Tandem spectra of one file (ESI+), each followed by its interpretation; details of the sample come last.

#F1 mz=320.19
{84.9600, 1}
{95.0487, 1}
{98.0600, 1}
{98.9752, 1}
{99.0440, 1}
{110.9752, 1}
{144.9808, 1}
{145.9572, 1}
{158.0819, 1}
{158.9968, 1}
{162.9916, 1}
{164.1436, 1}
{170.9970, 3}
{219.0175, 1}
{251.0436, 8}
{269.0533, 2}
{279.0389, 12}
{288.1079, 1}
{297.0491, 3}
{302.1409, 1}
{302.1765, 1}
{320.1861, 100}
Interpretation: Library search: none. Formula: undetermined. Fragments with one fitting formula: 164.1436 C11H18N+, 158.0819 C7H12NO3+, 99.0440 C5H7O2+, 98.0600 C5H8NO+. RT 0.7 min.

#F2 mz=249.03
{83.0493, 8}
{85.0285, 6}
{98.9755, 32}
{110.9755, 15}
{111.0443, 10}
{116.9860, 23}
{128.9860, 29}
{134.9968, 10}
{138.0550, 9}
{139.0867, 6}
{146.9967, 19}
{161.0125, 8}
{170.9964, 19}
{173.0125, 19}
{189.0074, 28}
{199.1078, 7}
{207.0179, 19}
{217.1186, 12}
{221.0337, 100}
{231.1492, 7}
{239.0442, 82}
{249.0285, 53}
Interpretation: Reads as calcium adduct ion (CaC7H13O7+). (p = 0.84). RT 0.9 min.

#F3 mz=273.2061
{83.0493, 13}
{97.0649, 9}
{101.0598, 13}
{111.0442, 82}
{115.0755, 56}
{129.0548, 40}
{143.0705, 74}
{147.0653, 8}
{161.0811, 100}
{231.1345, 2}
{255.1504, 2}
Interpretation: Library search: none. Formula: undetermined. Fragments with one fitting formula: 161.0811 C7H13O4+, 147.0653 C6H11O4+, 143.0705 C7H11O3+, 129.0548 C6H9O3+, 115.0755 C6H11O2+, 101.0598 C5H9O2+, 97.0649 C6H9O+, 83.0493 C5H7O+. RT 1.3 min.

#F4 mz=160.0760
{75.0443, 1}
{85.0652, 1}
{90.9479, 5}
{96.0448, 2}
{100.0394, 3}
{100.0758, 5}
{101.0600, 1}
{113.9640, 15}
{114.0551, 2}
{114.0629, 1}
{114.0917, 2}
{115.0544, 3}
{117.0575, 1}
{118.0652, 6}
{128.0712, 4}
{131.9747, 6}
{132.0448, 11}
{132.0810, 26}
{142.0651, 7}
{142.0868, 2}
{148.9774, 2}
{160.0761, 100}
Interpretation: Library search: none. Formula: undetermined. Fragments with one fitting formula: 142.0651 C10H8N+, 132.0810 C9H10N+, 118.0652 C8H8N+, 115.0544 C9H7+. RT 2.0 min.

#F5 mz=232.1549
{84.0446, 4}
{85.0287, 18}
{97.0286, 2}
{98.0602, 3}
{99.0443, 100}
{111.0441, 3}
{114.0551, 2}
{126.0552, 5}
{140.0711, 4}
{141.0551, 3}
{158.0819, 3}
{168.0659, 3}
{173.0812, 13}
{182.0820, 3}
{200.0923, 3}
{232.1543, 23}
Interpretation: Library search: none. Formula: undetermined. Fragments with one fitting formula: 173.0812 C8H13O4+, 99.0443 C5H7O2+, 85.0287 C4H5O2+. RT 2.2 min.

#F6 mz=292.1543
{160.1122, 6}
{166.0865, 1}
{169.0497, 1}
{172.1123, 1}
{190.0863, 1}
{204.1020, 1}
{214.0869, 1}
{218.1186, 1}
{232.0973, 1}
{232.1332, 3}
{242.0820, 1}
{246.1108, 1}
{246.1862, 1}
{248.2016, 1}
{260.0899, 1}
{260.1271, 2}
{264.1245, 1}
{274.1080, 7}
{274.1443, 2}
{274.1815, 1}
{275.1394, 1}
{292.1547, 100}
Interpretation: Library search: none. Formula: undetermined. Fragments with one fitting formula: 172.1123 C12H14N+, 169.0497 C8H9O4+, 166.0865 C9H12NO2+, 160.1122 C11H14N+. RT 3.8 min.

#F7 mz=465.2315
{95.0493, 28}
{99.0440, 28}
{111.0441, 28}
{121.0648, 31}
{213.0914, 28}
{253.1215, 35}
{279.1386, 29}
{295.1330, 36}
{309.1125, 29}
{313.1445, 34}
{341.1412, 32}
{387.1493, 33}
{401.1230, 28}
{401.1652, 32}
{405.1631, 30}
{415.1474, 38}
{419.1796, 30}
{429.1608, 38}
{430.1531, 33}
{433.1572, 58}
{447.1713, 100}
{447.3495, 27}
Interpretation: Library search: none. Formula: undetermined. Fragments with one fitting formula: 121.0648 C8H9O+, 111.0441 C6H7O2+, 99.0440 C5H7O2+, 95.0493 C6H7O+. RT 4.6 min.

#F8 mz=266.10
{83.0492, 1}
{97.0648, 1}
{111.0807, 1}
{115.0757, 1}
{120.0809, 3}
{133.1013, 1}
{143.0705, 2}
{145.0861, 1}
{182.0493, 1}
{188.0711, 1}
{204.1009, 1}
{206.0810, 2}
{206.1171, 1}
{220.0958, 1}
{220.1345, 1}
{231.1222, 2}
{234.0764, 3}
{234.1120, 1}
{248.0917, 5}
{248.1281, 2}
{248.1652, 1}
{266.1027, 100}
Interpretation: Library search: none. Formula: undetermined. Fragments with one fitting formula: 145.0861 C7H13O3+, 143.0705 C7H11O3+, 120.0809 C8H10N+, 115.0757 C6H11O2+, 111.0807 C7H11O+, 97.0648 C6H9O+, 83.0492 C5H7O+. Commonly read as 120.0809 (phenylalanine immonium), though other structures fit. RT 4.6 min.

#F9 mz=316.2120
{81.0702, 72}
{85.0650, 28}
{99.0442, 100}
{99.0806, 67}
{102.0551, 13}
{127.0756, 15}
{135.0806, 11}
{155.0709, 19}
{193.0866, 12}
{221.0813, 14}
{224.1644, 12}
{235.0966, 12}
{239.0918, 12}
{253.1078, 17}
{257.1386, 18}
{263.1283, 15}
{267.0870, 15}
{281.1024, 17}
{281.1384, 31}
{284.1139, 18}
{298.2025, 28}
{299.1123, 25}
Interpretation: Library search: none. Formula: undetermined. Fragments with one fitting formula: 155.0709 C8H11O3+, 127.0756 C7H11O2+, 102.0551 C4H8NO2+, 99.0806 C6H11O+, 99.0442 C5H7O2+, 85.0650 C5H9O+, 81.0702 C6H9+. RT 4.8 min.

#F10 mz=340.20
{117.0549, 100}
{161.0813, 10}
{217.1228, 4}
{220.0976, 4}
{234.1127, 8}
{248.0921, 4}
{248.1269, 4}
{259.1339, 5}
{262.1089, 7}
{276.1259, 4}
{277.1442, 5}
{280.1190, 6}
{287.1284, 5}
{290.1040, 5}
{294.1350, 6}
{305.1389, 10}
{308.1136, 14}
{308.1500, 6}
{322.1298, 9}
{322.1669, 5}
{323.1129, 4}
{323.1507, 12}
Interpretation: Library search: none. Formula: undetermined. Fragments with one fitting formula: 161.0813 C7H13O4+, 117.0549 C5H9O3+. RT 5.1 min.

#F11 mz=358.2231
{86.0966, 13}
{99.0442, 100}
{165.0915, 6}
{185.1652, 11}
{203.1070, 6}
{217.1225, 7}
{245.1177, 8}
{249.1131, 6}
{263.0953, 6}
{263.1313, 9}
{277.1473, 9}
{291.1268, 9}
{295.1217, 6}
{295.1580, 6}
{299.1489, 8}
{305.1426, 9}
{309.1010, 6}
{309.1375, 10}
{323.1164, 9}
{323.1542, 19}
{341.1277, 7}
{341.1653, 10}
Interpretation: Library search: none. Formula: undetermined. Fragments with one fitting formula: 165.0915 C10H13O2+, 99.0442 C5H7O2+, 86.0966 C5H12N+. RT 5.6 min.

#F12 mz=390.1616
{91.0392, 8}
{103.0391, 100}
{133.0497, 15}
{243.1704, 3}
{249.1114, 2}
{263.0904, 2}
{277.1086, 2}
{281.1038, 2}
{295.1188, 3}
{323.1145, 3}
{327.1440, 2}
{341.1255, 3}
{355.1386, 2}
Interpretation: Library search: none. Formula: undetermined. Fragments with one fitting formula: 133.0497 C5H9O4+, 103.0391 C4H7O3+, 91.0392 C3H7O3+. RT 5.9 min.

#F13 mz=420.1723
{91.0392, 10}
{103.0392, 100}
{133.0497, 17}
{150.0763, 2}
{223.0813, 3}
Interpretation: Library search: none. Formula: undetermined. Fragments with one fitting formula: 133.0497 C5H9O4+, 103.0392 C4H7O3+, 91.0392 C3H7O3+. RT 6.1 min.

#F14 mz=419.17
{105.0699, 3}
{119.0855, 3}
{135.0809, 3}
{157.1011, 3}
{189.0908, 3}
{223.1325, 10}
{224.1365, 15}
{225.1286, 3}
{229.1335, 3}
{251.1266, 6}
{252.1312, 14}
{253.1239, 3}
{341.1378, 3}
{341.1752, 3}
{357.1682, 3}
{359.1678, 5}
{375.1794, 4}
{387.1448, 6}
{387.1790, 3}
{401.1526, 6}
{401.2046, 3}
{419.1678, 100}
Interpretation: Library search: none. Formula: undetermined. Fragments with one fitting formula: 157.1011 C12H13+, 135.0809 C9H11O+, 119.0855 C9H11+, 105.0699 C8H9+. RT 7.4 min.

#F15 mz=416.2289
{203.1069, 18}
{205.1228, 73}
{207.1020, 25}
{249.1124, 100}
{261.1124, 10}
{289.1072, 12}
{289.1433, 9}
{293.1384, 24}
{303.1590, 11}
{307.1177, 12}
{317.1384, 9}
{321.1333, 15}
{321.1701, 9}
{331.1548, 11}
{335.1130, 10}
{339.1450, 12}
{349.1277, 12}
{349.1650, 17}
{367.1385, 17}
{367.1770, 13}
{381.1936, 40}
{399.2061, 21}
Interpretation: Reads as calcium adduct ion (CaC14H38N3O8+). (p = 0.63). RT 7.5 min.

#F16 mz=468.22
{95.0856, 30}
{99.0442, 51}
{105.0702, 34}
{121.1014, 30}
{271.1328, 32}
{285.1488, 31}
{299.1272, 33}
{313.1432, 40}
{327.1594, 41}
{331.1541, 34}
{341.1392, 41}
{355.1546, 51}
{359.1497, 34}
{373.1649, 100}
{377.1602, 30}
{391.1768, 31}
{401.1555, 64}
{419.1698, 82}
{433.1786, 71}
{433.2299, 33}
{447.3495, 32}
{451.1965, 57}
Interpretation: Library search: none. Formula: undetermined. Fragments with one fitting formula: 121.1014 C9H13+, 105.0702 C8H9+, 99.0442 C5H7O2+, 95.0856 C7H11+. RT 7.7 min.

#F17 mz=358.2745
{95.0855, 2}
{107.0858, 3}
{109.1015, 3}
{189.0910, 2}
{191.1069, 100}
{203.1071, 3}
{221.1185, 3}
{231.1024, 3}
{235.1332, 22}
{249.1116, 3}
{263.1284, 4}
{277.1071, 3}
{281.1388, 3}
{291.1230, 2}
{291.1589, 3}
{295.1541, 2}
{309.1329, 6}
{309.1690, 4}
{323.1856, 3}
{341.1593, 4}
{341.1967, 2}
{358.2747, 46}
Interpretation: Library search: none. Formula: undetermined. RT 8.3 min.

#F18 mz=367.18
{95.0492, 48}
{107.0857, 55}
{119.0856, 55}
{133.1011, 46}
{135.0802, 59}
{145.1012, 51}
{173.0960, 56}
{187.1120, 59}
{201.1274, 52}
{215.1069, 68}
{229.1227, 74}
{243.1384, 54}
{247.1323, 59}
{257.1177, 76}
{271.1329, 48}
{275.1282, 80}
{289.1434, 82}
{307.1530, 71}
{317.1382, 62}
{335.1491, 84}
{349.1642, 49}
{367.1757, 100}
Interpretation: Reads as calcium adduct ion (CaC18H31O5+). (p = 0.52). RT 8.3 min.

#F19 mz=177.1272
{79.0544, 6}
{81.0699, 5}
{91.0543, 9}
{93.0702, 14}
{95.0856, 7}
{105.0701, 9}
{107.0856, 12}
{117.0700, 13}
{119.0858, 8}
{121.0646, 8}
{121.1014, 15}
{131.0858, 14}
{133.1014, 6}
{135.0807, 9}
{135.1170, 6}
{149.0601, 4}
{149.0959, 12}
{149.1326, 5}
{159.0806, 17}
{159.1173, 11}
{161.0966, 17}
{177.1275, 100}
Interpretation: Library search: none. Formula: undetermined. Fragments with one fitting formula: 159.1173 C12H15+, 149.1326 C11H17+, 149.0959 C10H13O+, 135.1170 C10H15+, 135.0807 C9H11O+, 133.1014 C10H13+, 131.0858 C10H11+, 121.1014 C9H13+, 121.0646 C8H9O+, 119.0858 C9H11+, 117.0700 C9H9+, 107.0856 C8H11+, 105.0701 C8H9+, 95.0856 C7H11+, 93.0702 C7H9+, 91.0543 C7H7+, 81.0699 C6H9+, 79.0544 C6H7+. Commonly read as 91.0543 (benzyl or tropylium), though other structures fit. RT 8.8 min.

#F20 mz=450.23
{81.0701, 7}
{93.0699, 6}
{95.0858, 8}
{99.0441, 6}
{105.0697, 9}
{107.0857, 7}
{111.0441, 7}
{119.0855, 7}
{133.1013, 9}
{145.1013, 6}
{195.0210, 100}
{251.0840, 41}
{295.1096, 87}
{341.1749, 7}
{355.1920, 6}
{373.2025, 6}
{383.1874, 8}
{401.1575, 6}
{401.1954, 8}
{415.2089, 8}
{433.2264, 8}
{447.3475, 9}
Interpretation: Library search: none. Formula: undetermined. Fragments with one fitting formula: 145.1013 C11H13+, 133.1013 C10H13+, 119.0855 C9H11+, 111.0441 C6H7O2+, 107.0857 C8H11+, 105.0697 C8H9+, 99.0441 C5H7O2+, 95.0858 C7H11+, 93.0699 C7H9+, 81.0701 C6H9+. RT 9.3 min.

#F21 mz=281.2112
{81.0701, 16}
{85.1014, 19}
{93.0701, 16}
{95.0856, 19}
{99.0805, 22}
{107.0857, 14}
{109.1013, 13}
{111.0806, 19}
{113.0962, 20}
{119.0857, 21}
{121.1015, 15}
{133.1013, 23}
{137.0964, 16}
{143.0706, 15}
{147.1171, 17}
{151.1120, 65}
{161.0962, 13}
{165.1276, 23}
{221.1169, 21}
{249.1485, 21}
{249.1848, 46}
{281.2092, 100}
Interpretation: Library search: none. Formula: undetermined. Fragments with one fitting formula: 165.1276 C11H17O+, 151.1120 C10H15O+, 147.1171 C11H15+, 143.0706 C7H11O3+, 137.0964 C9H13O+, 133.1013 C10H13+, 121.1015 C9H13+, 119.0857 C9H11+, 113.0962 C7H13O+, 111.0806 C7H11O+, 109.1013 C8H13+, 107.0857 C8H11+, 99.0805 C6H11O+, 95.0856 C7H11+, 93.0701 C7H9+, 85.1014 C6H13+, 81.0701 C6H9+. RT 9.3 min.

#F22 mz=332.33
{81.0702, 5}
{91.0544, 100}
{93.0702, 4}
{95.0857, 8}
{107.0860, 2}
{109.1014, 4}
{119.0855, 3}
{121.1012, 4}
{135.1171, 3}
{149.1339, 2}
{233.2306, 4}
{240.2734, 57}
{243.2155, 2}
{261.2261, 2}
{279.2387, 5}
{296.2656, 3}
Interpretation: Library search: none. Formula: undetermined. Fragments with one fitting formula: 95.0857 C7H11+, 91.0544 C7H7+. Commonly read as 91.0544 (benzyl or tropylium), though other structures fit. RT 10.5 min.

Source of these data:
Source given for the study: environmental samples
Instrument: Q Exactive
Extract: solid-phase extraction (PPL)
Material: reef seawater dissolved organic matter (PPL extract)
Setting: coral reef, Moorea
Dataset: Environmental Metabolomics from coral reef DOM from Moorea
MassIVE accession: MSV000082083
